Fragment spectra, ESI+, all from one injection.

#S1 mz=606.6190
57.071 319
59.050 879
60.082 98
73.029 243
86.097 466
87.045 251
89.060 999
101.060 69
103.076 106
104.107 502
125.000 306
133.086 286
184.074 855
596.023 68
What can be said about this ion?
Small ions: 104.107 C5H14NO+, 89.060 C4H9O2+, 59.050 C3H7O+. Often a marker: 104.107 (choline), 89.060 (polyethylene glycol unit); isomers are possible. Retention 6.8 min.

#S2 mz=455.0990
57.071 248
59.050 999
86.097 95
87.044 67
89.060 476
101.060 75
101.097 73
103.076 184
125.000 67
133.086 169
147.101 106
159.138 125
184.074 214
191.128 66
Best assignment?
Small ions: 89.060 C4H9O2+, 59.050 C3H7O+, 57.071 C4H9+. Often a marker: 89.060 (polyethylene glycol unit); isomers are possible. Retention 6.8 min.

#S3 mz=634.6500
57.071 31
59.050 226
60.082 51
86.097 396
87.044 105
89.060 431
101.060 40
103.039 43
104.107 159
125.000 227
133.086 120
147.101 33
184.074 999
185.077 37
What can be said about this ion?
Small ions: 89.060 C4H9O2+, 86.097 C5H12N+, 59.050 C3H7O+. Often a marker: 89.060 (polyethylene glycol unit); isomers are possible. Retention 6.8 min.

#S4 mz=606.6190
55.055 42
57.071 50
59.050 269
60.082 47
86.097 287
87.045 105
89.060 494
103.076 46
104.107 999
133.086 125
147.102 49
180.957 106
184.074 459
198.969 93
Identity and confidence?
Small ions: 104.107 C5H14NO+, 89.060 C4H9O2+, 86.097 C5H12N+. Often a marker: 104.107 (choline), 89.060 (polyethylene glycol unit); isomers are possible. Retention 6.8 min.

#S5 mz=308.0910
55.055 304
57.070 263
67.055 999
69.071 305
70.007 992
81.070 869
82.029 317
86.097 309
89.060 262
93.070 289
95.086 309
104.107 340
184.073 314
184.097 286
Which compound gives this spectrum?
Small ions: 104.107 C5H14NO+, 81.070 C6H9+, 67.055 C5H7+. Often a marker: 104.107 (choline); isomers are possible. Retention 6.8 min.

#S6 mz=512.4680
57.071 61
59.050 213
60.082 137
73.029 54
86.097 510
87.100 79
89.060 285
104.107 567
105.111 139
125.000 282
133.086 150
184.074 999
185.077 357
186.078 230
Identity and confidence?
Small ions: 104.107 C5H14NO+, 89.060 C4H9O2+, 86.097 C5H12N+. Often a marker: 104.107 (choline), 89.060 (polyethylene glycol unit); isomers are possible. Retention 6.8 min.

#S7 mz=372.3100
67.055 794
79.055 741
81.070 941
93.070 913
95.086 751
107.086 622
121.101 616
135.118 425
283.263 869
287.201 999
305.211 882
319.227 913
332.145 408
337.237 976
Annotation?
Fragments: 283.263 C18H35O2+, 93.070 C7H9+, 81.070 C6H9+, 67.055 C5H7+. Ion C21H42NO4+, likely [M+NH4]+ of C21H38O4; structure open. Retention 6.8 min.

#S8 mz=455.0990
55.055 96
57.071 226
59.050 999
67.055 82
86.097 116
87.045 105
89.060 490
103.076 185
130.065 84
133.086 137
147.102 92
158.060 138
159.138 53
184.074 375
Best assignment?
Small ions: 89.060 C4H9O2+, 59.050 C3H7O+, 57.071 C4H9+. Often a marker: 89.060 (polyethylene glycol unit); isomers are possible. Retention 6.8 min.

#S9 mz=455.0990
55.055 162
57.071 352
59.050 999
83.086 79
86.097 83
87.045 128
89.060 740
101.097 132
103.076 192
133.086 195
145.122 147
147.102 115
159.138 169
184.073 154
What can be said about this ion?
Small ions: 89.060 C4H9O2+, 59.050 C3H7O+, 57.071 C4H9+. Often a marker: 89.060 (polyethylene glycol unit); isomers are possible. Candidate ion formulas, none certain: C23H19O10+, score 0.34. Retention 6.7 min.

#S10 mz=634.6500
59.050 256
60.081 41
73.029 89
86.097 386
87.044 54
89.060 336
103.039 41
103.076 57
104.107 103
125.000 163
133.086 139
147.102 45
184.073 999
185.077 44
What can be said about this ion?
Small ions: 89.060 C4H9O2+, 86.097 C5H12N+, 59.050 C3H7O+. Often a marker: 89.060 (polyethylene glycol unit); isomers are possible. Retention 6.8 min.

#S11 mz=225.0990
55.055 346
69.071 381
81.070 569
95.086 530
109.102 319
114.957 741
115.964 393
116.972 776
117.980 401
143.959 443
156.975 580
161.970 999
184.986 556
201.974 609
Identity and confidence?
Reads as inorganic or metal-containing ion. A better scan would help confirm this. Retention 6.8 min.

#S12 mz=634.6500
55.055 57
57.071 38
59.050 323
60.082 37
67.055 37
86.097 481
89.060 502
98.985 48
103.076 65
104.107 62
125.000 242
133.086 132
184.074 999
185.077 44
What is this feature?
Small ions: 89.060 C4H9O2+, 86.097 C5H12N+, 59.050 C3H7O+. Often a marker: 89.060 (polyethylene glycol unit); isomers are possible. Retention 6.8 min.

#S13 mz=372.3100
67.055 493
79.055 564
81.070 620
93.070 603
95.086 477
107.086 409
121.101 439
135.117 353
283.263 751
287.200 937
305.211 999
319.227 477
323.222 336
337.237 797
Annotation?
Peaks explained: 283.263 C18H35O2+, 95.086 C7H11+, 93.070 C7H9+, 81.070 C6H9+, 79.055 C6H7+, 67.055 C5H7+. Ion C21H42NO4+, likely [M+NH4]+ of C21H38O4; structure open. Retention 6.8 min.

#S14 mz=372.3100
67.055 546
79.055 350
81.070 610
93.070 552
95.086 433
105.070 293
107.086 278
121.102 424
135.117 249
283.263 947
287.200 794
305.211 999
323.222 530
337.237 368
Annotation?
Fragments: 283.263 C18H35O2+, 81.070 C6H9+. Ion C21H42NO4+, likely [M+NH4]+ of C21H38O4; structure open. Retention 6.8 min.

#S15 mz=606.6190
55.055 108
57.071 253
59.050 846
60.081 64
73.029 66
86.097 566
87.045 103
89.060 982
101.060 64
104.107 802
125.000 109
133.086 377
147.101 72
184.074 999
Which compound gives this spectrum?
Small ions: 104.107 C5H14NO+, 89.060 C4H9O2+, 59.050 C3H7O+. Often a marker: 104.107 (choline), 89.060 (polyethylene glycol unit); isomers are possible. Retention 6.8 min.

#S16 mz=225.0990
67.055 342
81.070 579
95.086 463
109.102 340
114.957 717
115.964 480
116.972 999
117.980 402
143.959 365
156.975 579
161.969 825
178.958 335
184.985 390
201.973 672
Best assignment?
Reads as inorganic or metal-containing ion. A better scan would help confirm this. Retention 6.8 min.

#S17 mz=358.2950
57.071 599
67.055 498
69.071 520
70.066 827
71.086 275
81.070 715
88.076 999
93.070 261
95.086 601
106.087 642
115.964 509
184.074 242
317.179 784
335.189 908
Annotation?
Ion formula probably C20H40NO4+. Retention 6.8 min.

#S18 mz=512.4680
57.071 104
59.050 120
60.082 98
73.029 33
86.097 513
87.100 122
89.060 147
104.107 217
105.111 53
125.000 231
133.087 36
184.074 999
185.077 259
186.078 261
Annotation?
Small ions: 104.107 C5H14NO+, 89.060 C4H9O2+, 86.097 C5H12N+. Often a marker: 104.107 (choline); isomers are possible. Retention 6.8 min.

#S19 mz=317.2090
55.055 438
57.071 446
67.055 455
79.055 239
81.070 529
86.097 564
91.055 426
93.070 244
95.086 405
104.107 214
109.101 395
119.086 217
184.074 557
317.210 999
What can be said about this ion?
Small ions: 86.097 C5H12N+, 81.070 C6H9+, 67.055 C5H7+. Retention 6.8 min.

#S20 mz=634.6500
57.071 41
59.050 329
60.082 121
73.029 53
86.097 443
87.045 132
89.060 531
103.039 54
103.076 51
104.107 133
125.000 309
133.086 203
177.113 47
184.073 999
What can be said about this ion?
Small ions: 89.060 C4H9O2+, 86.097 C5H12N+, 59.050 C3H7O+. Often a marker: 89.060 (polyethylene glycol unit); isomers are possible. Retention 6.8 min.

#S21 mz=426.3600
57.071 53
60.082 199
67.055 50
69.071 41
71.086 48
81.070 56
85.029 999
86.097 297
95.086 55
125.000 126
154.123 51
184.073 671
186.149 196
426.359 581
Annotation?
Small ions: 86.097 C5H12N+, 85.029 C4H5O2+, 60.082 C3H10N+. Often a marker: 85.029 (the acylcarnitine marker); isomers are possible. Retention 6.8 min.

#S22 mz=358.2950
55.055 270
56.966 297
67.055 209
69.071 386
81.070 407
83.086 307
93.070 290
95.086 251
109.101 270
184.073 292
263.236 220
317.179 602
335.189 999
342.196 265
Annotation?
Ion formula probably C20H40NO4+. A better scan would help confirm this. Retention 6.8 min.

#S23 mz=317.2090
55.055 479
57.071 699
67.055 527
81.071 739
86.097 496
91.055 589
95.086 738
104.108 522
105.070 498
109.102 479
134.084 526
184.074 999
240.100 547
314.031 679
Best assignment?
Small ions: 95.086 C7H11+, 81.071 C6H9+, 57.071 C4H9+. Retention 6.8 min.

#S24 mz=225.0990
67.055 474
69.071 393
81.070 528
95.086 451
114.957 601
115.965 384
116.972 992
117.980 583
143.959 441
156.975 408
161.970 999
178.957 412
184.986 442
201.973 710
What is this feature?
Reads as inorganic or metal-containing ion. A better scan would help confirm this. Retention 6.7 min.

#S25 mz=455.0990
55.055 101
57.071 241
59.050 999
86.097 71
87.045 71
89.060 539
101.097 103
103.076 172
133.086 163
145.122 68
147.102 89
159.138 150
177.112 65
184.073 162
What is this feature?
Small ions: 89.060 C4H9O2+, 59.050 C3H7O+, 57.071 C4H9+. Often a marker: 89.060 (polyethylene glycol unit); isomers are possible. Candidate ion formulas, none certain: C23H19O10+, score 0.35; C20H23O10S+, score 0.08. Retention 6.8 min.

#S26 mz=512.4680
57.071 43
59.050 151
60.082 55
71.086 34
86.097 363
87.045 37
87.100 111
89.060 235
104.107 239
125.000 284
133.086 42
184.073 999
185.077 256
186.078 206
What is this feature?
Small ions: 104.107 C5H14NO+, 89.060 C4H9O2+, 86.097 C5H12N+. Often a marker: 104.107 (choline), 89.060 (polyethylene glycol unit); isomers are possible. Retention 6.8 min.

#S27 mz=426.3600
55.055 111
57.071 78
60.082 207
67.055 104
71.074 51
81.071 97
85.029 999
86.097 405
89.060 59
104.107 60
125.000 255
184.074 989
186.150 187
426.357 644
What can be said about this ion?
Small ions: 86.097 C5H12N+, 85.029 C4H5O2+, 60.082 C3H10N+. Often a marker: 85.029 (the acylcarnitine marker); isomers are possible. Retention 6.8 min.

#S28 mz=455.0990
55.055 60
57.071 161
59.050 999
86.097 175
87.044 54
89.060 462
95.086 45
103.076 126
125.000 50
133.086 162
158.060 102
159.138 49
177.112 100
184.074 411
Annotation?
Small ions: 89.060 C4H9O2+, 86.097 C5H12N+, 59.050 C3H7O+. Often a marker: 89.060 (polyethylene glycol unit); isomers are possible. Retention 6.8 min.

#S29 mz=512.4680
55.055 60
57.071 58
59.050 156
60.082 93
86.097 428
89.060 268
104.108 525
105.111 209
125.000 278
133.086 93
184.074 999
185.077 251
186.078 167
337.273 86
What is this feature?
Small ions: 104.108 C5H14NO+, 89.060 C4H9O2+, 86.097 C5H12N+. Often a marker: 104.108 (choline), 89.060 (polyethylene glycol unit); isomers are possible. Retention 6.8 min.

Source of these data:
Organism: Papio
MS platform: Q Exactive
Preparation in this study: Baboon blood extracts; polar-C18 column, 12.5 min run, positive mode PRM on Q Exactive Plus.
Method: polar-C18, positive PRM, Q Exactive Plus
Material: blood
Data set: Massive UTEP BB Pos PRM 04192019
